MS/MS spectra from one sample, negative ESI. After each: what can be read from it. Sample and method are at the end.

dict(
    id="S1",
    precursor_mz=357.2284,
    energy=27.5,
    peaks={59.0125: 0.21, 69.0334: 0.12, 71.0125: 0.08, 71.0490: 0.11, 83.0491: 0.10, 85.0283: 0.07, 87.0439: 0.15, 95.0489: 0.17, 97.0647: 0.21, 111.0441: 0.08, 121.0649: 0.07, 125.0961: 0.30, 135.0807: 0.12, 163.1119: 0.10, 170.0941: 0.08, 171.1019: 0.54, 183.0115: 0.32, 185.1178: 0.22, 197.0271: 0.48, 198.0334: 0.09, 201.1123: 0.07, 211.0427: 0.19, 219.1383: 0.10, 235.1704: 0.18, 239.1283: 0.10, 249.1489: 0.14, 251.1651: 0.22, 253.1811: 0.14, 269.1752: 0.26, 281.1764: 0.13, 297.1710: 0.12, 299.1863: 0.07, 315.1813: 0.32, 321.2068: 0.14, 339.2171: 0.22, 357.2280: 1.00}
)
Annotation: Likely formula C19H34O6 ([M-H]-, ion C19H33O6-).

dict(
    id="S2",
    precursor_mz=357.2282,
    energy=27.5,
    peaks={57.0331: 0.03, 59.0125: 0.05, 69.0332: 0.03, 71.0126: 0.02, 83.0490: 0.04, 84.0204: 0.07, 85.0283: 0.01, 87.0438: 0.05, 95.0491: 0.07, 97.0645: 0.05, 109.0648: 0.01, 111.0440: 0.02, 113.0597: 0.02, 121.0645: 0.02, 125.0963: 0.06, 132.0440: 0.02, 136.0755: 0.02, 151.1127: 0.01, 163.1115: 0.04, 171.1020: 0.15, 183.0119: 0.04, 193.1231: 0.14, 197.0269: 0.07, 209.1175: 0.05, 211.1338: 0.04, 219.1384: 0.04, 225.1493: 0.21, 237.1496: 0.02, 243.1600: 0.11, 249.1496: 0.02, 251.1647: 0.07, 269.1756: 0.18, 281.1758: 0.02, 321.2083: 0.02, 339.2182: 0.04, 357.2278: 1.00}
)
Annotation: Tentative composition C19H33O6-. This spectrum alone may not be enough to confirm it.

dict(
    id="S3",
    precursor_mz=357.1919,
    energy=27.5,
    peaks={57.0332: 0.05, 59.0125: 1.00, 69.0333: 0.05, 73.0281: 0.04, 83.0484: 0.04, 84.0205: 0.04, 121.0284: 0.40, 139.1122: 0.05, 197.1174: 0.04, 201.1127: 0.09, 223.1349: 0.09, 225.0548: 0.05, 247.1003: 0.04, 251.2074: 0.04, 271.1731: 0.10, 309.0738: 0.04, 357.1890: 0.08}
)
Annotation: Tentative composition C18H29O7-. This spectrum alone may not be enough to confirm it.

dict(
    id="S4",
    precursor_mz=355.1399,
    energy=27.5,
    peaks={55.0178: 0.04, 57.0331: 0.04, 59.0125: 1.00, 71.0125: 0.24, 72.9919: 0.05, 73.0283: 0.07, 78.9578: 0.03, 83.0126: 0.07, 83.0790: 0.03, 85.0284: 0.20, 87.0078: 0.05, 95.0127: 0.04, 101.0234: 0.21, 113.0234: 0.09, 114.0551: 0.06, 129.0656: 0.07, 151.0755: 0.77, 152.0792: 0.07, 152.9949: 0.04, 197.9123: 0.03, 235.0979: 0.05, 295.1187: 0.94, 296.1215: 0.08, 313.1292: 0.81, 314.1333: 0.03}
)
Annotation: The ion is C17H23O8-.

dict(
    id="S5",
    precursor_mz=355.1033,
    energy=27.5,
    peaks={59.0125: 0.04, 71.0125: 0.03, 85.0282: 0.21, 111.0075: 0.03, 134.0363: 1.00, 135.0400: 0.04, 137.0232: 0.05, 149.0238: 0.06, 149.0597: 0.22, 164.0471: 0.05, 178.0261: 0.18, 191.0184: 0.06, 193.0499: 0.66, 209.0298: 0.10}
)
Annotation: Tentative composition C16H19O9-. This spectrum alone may not be enough to confirm it.

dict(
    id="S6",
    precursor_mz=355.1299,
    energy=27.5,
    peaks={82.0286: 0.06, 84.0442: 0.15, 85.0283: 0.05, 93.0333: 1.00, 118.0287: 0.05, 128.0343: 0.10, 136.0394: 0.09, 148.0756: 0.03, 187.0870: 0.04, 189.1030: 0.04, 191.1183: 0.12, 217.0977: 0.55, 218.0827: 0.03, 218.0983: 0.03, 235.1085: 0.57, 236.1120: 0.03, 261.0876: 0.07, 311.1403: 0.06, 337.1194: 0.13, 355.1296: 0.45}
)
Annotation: Likely formula C19H20N2O5 ([M-H]-, ion C19H19N2O5-).

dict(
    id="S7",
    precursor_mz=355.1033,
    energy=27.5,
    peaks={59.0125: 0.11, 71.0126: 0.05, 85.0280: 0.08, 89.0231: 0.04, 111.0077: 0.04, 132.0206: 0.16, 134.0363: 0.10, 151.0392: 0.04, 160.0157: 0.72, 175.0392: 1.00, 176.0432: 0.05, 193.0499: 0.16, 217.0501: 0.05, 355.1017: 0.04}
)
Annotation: Tentative composition C16H19O9-. This spectrum alone may not be enough to confirm it.

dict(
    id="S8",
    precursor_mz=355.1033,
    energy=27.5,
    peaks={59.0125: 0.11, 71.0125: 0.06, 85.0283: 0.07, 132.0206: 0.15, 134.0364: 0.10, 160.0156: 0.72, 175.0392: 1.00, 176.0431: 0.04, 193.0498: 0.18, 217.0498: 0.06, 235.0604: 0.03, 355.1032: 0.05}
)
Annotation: Tentative composition C16H19O9-. This spectrum alone may not be enough to confirm it.

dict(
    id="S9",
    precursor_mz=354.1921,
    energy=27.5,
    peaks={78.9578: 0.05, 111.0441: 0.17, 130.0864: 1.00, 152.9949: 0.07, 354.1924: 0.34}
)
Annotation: Tentative composition C18H28NO6-.

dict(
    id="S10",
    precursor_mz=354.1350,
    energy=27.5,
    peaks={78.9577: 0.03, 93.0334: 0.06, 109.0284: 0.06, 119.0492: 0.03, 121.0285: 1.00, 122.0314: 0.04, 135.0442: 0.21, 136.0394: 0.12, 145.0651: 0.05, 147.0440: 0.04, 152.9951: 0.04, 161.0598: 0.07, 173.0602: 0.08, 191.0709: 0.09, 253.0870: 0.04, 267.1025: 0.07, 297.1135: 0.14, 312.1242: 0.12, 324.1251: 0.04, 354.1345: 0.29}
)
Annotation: Likely formula C20H21NO5 ([M-H]-, ion C20H20NO5-).

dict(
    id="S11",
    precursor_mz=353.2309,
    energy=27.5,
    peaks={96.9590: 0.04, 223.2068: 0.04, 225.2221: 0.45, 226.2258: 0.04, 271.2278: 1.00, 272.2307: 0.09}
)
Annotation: No confident match or formula.

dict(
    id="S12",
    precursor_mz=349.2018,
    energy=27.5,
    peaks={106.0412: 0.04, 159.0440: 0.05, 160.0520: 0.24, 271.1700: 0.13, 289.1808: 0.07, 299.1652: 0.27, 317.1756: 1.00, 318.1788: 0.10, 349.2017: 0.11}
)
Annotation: Likely formula C20H30O5 ([M-H]-, ion C20H29O5-).

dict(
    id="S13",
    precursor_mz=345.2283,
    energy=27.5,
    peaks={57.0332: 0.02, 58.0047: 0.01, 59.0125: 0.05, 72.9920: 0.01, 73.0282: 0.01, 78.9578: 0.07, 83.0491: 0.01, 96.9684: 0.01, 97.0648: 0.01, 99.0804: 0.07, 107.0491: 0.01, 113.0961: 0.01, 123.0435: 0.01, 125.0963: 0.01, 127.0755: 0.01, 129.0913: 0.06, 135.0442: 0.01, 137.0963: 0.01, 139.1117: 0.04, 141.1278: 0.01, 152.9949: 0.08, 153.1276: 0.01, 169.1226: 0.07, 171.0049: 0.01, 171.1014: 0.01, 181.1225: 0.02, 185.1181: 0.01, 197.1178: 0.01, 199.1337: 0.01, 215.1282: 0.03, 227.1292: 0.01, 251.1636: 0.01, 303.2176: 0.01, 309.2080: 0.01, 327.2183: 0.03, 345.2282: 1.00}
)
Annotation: Likely formula C18H34O6 ([M-H]-, ion C18H33O6-).

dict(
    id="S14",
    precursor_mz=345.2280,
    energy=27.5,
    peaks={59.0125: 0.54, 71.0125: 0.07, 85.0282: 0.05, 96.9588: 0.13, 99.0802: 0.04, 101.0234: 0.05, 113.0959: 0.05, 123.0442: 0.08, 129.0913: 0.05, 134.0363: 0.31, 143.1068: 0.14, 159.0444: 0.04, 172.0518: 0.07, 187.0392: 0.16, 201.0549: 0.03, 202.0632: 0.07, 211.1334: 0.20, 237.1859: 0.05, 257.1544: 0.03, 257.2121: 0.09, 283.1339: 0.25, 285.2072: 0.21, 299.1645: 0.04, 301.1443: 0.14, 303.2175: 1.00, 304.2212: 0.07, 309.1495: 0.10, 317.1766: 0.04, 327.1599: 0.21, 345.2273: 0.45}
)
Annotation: The ion is C18H33O6-.

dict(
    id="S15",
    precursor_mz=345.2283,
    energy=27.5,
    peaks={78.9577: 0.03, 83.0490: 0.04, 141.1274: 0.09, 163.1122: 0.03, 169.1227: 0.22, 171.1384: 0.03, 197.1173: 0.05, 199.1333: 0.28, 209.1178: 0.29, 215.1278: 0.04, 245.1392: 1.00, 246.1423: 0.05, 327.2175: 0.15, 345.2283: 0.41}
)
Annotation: Likely formula C18H34O6 ([M-H]-, ion C18H33O6-).
Peak formulas, by exact mass: 245.1392: C12H21O5-; 345.2283: precursor
Structure candidates for C18H34O6 [M-H]-, most likely first: Phloionic acid, O=C(O)CCCCCCCC(O)C(O)CCCCCCCC(=O)O, p=0.08; CCCCCC(O)C(O)C1OC1C(O)CCCCCCCC(=O)O, p=0.05; other, p=0.87

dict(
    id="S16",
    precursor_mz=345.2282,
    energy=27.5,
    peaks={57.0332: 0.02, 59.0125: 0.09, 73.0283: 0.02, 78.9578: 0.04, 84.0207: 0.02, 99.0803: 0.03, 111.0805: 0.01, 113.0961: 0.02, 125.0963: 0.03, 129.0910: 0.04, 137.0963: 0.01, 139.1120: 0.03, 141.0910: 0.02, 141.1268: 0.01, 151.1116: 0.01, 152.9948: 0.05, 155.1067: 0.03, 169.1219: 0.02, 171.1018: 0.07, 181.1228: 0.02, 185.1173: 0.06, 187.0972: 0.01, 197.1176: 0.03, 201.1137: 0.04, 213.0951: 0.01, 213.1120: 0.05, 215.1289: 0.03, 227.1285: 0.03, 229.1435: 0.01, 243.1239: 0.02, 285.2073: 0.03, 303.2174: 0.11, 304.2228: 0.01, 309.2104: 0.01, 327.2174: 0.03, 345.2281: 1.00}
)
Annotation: The ion is C18H33O6-.

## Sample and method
Source given for the study: Cucurbita moschata
Instrument: Q Exactive
Project: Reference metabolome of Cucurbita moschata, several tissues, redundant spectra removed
